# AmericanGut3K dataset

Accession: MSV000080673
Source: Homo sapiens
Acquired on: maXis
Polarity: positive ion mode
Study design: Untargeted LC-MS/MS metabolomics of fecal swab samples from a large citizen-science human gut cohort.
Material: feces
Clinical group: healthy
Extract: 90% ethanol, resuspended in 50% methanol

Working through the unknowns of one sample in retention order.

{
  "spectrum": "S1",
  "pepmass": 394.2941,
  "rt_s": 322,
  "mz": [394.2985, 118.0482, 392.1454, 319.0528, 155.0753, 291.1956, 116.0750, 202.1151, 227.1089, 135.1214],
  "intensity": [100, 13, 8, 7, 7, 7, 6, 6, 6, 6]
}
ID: By mass alone: 118.0482 C4H8NO3+.

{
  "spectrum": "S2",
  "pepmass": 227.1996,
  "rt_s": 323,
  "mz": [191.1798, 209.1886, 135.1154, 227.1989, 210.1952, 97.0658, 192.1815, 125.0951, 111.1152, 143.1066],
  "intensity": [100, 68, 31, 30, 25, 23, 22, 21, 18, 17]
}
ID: The ion is C14H27O2+. A better scan would help confirm this.

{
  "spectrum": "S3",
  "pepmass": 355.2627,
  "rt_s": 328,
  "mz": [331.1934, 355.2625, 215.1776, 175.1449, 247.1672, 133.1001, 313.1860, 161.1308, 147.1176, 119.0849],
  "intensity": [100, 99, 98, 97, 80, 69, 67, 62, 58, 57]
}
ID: The ion is C24H35O2+. A better scan would help confirm this.

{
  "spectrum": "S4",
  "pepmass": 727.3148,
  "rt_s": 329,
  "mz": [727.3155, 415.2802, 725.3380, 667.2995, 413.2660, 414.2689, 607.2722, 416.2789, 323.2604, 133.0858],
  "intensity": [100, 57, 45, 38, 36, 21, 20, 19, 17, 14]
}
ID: By mass alone: 133.0858 C6H13O3+.

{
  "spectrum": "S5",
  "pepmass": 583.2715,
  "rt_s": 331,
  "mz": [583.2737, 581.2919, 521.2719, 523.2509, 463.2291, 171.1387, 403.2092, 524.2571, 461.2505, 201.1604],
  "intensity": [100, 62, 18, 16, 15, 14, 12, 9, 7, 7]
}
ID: No confident match or formula.

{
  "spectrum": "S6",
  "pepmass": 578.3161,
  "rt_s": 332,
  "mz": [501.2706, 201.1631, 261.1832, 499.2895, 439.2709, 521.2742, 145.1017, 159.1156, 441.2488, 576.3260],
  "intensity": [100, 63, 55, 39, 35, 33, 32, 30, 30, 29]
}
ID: Tentative composition C27H48NO12+. A better scan would help confirm this.

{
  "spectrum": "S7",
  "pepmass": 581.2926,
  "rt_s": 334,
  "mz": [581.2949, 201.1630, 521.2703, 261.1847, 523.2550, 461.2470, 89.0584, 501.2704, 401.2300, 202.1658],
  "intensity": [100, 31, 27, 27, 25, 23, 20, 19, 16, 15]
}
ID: Tentative composition C30H45O11+. A better scan would help confirm this.

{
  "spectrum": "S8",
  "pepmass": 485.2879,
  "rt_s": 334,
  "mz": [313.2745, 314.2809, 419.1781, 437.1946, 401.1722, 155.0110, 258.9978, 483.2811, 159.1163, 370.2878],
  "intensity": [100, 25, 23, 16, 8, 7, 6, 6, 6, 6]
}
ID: Tentative composition C22H46O9P+.
